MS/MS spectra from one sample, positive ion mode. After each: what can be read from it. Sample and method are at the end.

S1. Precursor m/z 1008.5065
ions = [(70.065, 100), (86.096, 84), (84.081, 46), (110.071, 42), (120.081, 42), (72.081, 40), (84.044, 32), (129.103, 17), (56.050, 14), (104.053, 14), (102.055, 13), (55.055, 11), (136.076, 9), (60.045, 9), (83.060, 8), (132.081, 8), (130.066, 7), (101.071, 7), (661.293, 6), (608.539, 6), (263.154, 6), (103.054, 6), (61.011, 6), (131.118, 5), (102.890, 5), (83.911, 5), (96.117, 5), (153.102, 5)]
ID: By mass alone: 136.076 C8H10NO+, 132.081 C9H10N+, 131.118 C6H15N2O+, 130.066 C9H8N+, 129.103 C6H13N2O+, 120.081 C8H10N+, 110.071 C5H8N3+, 103.054 C8H7+, 102.055 C4H8NO2+, 101.071 C4H9N2O+, 86.096 C5H12N+, 84.081 C5H10N+, 84.044 C4H6NO+, 83.060 C4H7N2+, 72.081 C4H10N+, 70.065 C4H8N+, 60.045 C2H6NO+, 56.050 C3H6N+, 55.055 C4H7+. Formula: undetermined. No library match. Retention time: 5.6 min.

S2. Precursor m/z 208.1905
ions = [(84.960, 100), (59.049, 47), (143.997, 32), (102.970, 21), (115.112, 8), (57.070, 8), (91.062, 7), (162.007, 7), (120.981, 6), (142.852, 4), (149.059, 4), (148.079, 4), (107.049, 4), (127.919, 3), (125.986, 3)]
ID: Ion C10H26NO3+, likely [M+NH4]+ of C10H22O3; structure open. Much of the strong signal is not assigned to this ion. Retention time: 5.7 min.

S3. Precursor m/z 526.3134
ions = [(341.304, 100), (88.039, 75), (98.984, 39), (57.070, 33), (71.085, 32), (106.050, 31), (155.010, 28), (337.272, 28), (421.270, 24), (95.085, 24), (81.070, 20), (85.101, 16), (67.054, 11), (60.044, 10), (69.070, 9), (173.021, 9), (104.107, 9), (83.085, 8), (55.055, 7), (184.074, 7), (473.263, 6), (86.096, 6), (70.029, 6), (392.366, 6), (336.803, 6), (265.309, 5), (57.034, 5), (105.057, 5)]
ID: Tentatively the lipid LPS 18:0 (C24H48NO9P, [M+H]+). Estimated probability 0.68. Retention time: 5.8 min.
Peaks:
  55.055 = C4H7+
  57.034 = C3H5O+
  57.070 = C4H9+
  60.044 = C2H6NO+
  67.054 = C5H7+
  69.070 = C5H9+
  70.029 = C3H4NO+
  71.085 = C5H11+
  81.070 = C6H9+
  83.085 = C6H11+
  85.101 = C6H13+
  86.096 = C5H12N+
  88.039 = C3H6NO2+
  95.085 = C7H11+
  98.984 = H4O4P+
  104.107 = C5H14NO+
  106.050 = C3H8NO3+
  155.010 = C3H8O5P+
  173.021 = C3H10O6P+
  184.074 = C5H15NO4P+
  337.272 = C21H37O3+
  341.304 = C21H41O3+
  421.270 = C21H42O6P+

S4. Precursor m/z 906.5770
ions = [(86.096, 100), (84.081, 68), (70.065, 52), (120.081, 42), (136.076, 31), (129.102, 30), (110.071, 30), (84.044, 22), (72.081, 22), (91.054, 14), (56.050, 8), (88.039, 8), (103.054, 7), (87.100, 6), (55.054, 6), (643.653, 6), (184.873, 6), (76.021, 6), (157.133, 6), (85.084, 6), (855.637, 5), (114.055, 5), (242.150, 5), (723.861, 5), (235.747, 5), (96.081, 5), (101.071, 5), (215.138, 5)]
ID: By mass alone: 157.133 C8H17N2O+, 136.076 C8H10NO+, 129.102 C6H13N2O+, 120.081 C8H10N+, 114.055 C5H8NO2+, 110.071 C5H8N3+, 103.054 C8H7+, 96.081 C6H10N+, 91.054 C7H7+, 88.039 C3H6NO2+, 86.096 C5H12N+, 84.081 C5H10N+, 84.044 C4H6NO+, 72.081 C4H10N+, 70.065 C4H8N+, 56.050 C3H6N+, 55.054 C4H7+. Formula: undetermined. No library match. Retention time: 5.9 min.

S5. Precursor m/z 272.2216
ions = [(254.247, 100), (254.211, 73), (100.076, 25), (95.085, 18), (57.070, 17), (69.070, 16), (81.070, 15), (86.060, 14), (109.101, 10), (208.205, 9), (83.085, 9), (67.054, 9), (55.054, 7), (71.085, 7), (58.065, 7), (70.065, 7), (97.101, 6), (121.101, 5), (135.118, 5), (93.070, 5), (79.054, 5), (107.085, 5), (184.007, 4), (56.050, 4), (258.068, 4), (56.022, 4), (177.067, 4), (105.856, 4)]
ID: Ion C15H30NO3+, likely [M+H]+ of C15H29NO3; structure open. Estimated probability 0.72. Retention time: 6.1 min.
Peaks:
  55.054 = C4H7+
  56.050 = C3H6N+
  57.070 = C4H9+
  58.065 = C3H8N+
  67.054 = C5H7+
  69.070 = C5H9+
  70.065 = C4H8N+
  71.085 = C5H11+
  79.054 = C6H7+
  81.070 = C6H9+
  83.085 = C6H11+
  86.060 = C4H8NO+
  93.070 = C7H9+
  95.085 = C7H11+
  97.101 = C7H13+
  100.076 = C5H10NO+
  107.085 = C8H11+
  109.101 = C8H13+
  121.101 = C9H13+
  135.118 = C10H15+
  208.205 = C14H26N+
  254.211 = C15H28NO2+

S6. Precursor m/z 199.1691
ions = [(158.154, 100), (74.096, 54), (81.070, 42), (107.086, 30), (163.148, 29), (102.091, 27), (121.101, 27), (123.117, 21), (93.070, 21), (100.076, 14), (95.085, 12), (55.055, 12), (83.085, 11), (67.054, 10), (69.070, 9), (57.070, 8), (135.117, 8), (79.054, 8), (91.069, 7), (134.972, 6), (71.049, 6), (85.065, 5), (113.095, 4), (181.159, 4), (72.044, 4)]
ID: Ion C12H23O2+, likely [M+H]+ of C12H22O2; structure open. Estimated probability 0.88. Retention time: 6.1 min.
Peaks:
  55.055 = C4H7+
  57.070 = C4H9+
  67.054 = C5H7+
  69.070 = C5H9+
  71.049 = C4H7O+
  79.054 = C6H7+
  81.070 = C6H9+
  83.085 = C6H11+
  85.065 = C5H9O+
  93.070 = C7H9+
  95.085 = C7H11+
  107.086 = C8H11+
  113.095 = C7H13O+
  121.101 = C9H13+
  123.117 = C9H15+
  135.117 = C10H15+
  163.148 = C12H19+
  181.159 = C12H21O+

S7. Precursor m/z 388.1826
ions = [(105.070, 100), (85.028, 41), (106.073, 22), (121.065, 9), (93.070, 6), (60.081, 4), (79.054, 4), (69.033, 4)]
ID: Ion C22H27O6+, likely [M+H]+ of C22H26O6; structure open. What was isolated is the M+1 isotope of that ion. Estimated probability 0.74. Retention time: 6.2 min.

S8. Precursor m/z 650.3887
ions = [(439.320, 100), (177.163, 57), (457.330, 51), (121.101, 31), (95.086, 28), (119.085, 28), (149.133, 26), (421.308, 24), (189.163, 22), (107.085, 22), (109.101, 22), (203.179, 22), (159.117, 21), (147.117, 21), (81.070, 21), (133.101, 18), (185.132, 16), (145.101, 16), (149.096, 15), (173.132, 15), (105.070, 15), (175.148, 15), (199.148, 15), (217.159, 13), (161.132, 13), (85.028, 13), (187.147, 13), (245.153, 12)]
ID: Ion C35H56NO10+, likely [M+NH4]+ of C35H52O10; structure open. Estimated probability 0.89. Retention time: 6.4 min.
Peaks:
  81.070 = C6H9+
  85.028 = C4H5O2+
  95.086 = C7H11+
  105.070 = C8H9+
  107.085 = C8H11+
  109.101 = C8H13+
  119.085 = C9H11+
  121.101 = C9H13+
  133.101 = C10H13+
  145.101 = C11H13+
  147.117 = C11H15+
  149.096 = C10H13O+
  149.133 = C11H17+
  159.117 = C12H15+
  161.132 = C12H17+
  173.132 = C13H17+
  175.148 = C13H19+
  177.163 = C13H21+
  185.132 = C14H17+
  187.147 = C14H19+
  189.163 = C14H21+
  199.148 = C15H19+
  203.179 = C15H23+
  217.159 = C15H21O+
  245.153 = C16H21O2+
  421.308 = C29H41O2+
  439.320 = C29H43O3+
  457.330 = C29H45O4+

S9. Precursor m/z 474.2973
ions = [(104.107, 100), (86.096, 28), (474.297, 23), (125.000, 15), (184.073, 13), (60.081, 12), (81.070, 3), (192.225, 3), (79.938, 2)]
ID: Tentative composition C24H45NO6P+. Likely class: Glycerophospholipids. Estimated probability 0.74. Retention time: 6.5 min.
Peaks:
  60.081 = C3H10N+
  86.096 = C5H12N+
  104.107 = C5H14NO+
  125.000 = C2H6O4P+
  184.073 = C5H15NO4P+
  474.297 = C24H45NO6P+ (precursor)

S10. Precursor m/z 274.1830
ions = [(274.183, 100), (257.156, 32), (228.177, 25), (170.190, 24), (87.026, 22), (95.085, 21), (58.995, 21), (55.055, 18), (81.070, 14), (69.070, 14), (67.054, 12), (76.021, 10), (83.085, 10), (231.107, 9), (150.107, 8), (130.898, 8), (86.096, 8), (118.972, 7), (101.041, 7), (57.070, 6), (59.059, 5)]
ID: [M+H]+ of C14H27NO2S; a weak lead is 2-decyl-1,3-thiazolidine-4-carboxylic acid, CCCCCCCCCCC1NC(C(=O)O)CS1 or something close to it. Likely class: Carboxylic acids and derivatives. Estimated probability 0.57. Retention time: 6.6 min.
Structure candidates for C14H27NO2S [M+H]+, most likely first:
  2-decyl-1,3-thiazolidine-4-carboxylic acid, CCCCCCCCCCC1NC(C(=O)O)CS1: 57%
  not listed: 43%
Peaks:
  55.055 = C4H7+
  57.070 = C4H9+
  58.995 = C2H3S+
  67.054 = C5H7+
  69.070 = C5H9+
  76.021 = C2H6NS+
  81.070 = C6H9+
  83.085 = C6H11+
  86.096 = C5H12N+
  87.026 = C4H7S+
  95.085 = C7H11+
  101.041 = C5H9S+
  170.190 = C11H24N+
  228.177 = C13H26NS+
  257.156 = C14H25O2S+
  274.183 = C14H28NO2S+ (precursor)

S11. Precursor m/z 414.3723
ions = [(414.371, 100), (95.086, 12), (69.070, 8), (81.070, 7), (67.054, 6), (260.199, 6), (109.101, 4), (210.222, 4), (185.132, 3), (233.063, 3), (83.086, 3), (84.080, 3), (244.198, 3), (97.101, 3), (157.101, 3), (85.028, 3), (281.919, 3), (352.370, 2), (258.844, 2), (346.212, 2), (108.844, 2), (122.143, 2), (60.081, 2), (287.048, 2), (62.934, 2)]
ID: Tentative composition C28H48NO+. Estimated probability 0.82. Retention time: 6.6 min.
Structure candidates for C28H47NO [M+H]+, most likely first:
  CC(C)CCCC(C)C1CCC2C3C(C)C=C4N(C)C(=O)CCC4(C)C3CCC12C: 5%
  CC(C)CCCC(C)C1CCC2C3CCC4=CC(=[N+](C)[O-])CCC4(C)C3CCC12C: 5%
  CCC1C=C2NC(=O)CCC2(C)C2CCC3(C)C(C(C)CCCC(C)C)CCC3C12: 3%
  not listed: 87%
Peaks:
  60.081 = C3H10N+
  67.054 = C5H7+
  69.070 = C5H9+
  81.070 = C6H9+
  83.086 = C6H11+
  84.080 = C5H10N+
  95.086 = C7H11+
  97.101 = C7H13+
  109.101 = C8H13+
  157.101 = C12H13+
  185.132 = C14H17+
  210.222 = C14H28N+
  414.371 = C28H48NO+ (precursor)

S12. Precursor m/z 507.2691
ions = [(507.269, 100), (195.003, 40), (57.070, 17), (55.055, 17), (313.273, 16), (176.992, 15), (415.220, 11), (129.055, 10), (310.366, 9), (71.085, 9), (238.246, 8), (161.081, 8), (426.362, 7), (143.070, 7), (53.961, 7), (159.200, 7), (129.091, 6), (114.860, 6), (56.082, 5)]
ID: Probably LPG 16:0, C22H45O9P, as [M+Na]+. A better scan would help confirm this. Estimated probability 0.80. Retention time: 6.9 min.
Peaks:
  55.055 = C4H7+
  57.070 = C4H9+
  71.085 = C5H11+
  129.055 = C6H9O3+
  129.091 = C7H13O2+
  143.070 = C7H11O3+
  161.081 = C7H13O4+
  176.992 = C3H7NaO5P+
  195.003 = C3H9NaO6P+
  313.273 = C19H37O3+
  415.220 = C19H37NaO6P+
  507.269 = C22H45NaO9P+ (precursor)

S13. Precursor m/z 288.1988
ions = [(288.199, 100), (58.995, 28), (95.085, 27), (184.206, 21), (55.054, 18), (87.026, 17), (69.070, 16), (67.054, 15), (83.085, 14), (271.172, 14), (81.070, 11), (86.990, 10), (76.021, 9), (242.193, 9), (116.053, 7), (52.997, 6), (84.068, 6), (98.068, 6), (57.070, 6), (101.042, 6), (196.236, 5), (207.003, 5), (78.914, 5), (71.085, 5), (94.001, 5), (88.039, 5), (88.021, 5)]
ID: [M+H]+ of C15H29NO2S; a weak lead is 2-undecyl-1,3-thiazolidine-4-carboxylic Acid, CCCCCCCCCCCC1NC(C(=O)O)CS1 or something close to it. Likely class: Carboxylic acids and derivatives. Estimated probability 0.54. Retention time: 7.0 min.
Structure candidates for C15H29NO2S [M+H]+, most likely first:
  2-undecyl-1,3-thiazolidine-4-carboxylic Acid, CCCCCCCCCCCC1NC(C(=O)O)CS1: 54%
  2-undecan-2-yl-1,3-thiazolidine-4-carboxylic acid, CCCCCCCCCC(C)C1NC(C(=O)O)CS1: 10%
  not listed: 36%
Peaks:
  55.054 = C4H7+
  57.070 = C4H9+
  58.995 = C2H3S+
  67.054 = C5H7+
  69.070 = C5H9+
  71.085 = C5H11+
  76.021 = C2H6NS+
  81.070 = C6H9+
  83.085 = C6H11+
  86.990 = C3H3OS+
  87.026 = C4H7S+
  88.021 = C3H6NS+
  88.039 = C3H6NO2+
  95.085 = C7H11+
  101.042 = C5H9S+
  116.053 = C5H10NS+
  184.206 = C12H26N+
  242.193 = C14H28NS+
  271.172 = C15H27O2S+
  288.199 = C15H30NO2S+ (precursor)

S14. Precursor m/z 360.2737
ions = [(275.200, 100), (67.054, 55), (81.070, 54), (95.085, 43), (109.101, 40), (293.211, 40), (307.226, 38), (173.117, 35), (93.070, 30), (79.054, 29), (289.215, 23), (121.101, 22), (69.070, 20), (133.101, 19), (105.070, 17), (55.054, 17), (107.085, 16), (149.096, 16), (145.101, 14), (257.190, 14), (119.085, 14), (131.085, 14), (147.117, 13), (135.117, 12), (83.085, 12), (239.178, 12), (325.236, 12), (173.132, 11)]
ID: Tentatively the lipid FA 18:2;O3 methyl ester (C19H34O5, [M+NH4]+). Estimated probability 0.58. Retention time: 7.0 min.
Peaks:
  55.054 = C4H7+
  67.054 = C5H7+
  69.070 = C5H9+
  79.054 = C6H7+
  81.070 = C6H9+
  83.085 = C6H11+
  93.070 = C7H9+
  95.085 = C7H11+
  105.070 = C8H9+
  107.085 = C8H11+
  109.101 = C8H13+
  119.085 = C9H11+
  121.101 = C9H13+
  131.085 = C10H11+
  133.101 = C10H13+
  135.117 = C10H15+
  145.101 = C11H13+
  147.117 = C11H15+
  149.096 = C10H13O+
  173.117 = C9H17O3+
  173.132 = C13H17+
  257.190 = C18H25O+
  275.200 = C18H27O2+
  289.215 = C19H29O2+
  293.211 = C18H29O3+
  307.226 = C19H31O3+
  325.236 = C19H33O4+

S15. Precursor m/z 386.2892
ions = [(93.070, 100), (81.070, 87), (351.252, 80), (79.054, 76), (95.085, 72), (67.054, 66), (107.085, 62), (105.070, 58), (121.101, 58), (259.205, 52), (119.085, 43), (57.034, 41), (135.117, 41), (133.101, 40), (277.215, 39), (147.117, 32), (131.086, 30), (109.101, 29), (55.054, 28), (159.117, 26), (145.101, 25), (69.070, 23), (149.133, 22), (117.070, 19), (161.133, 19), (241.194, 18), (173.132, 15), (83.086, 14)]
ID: Tentatively the lipid MG 18:3;O (C21H36O5, [M+NH4]+). Estimated probability 0.56. Retention time: 7.0 min.
Peaks:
  55.054 = C4H7+
  57.034 = C3H5O+
  67.054 = C5H7+
  69.070 = C5H9+
  79.054 = C6H7+
  81.070 = C6H9+
  83.086 = C6H11+
  93.070 = C7H9+
  95.085 = C7H11+
  105.070 = C8H9+
  107.085 = C8H11+
  109.101 = C8H13+
  117.070 = C9H9+
  119.085 = C9H11+
  121.101 = C9H13+
  131.086 = C10H11+
  133.101 = C10H13+
  135.117 = C10H15+
  145.101 = C11H13+
  147.117 = C11H15+
  149.133 = C11H17+
  159.117 = C12H15+
  161.133 = C12H17+
  173.132 = C13H17+
  241.194 = C18H25+
  259.205 = C18H27O+
  277.215 = C18H29O2+
  351.252 = C21H35O4+

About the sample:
Sample origin: Mus musculus
MS platform: Q Exactive
Genotype: Baat knockout
Material: jejunum
Extract: 70% methanol
Dataset: BAAT knockout mouse metabolome
MassIVE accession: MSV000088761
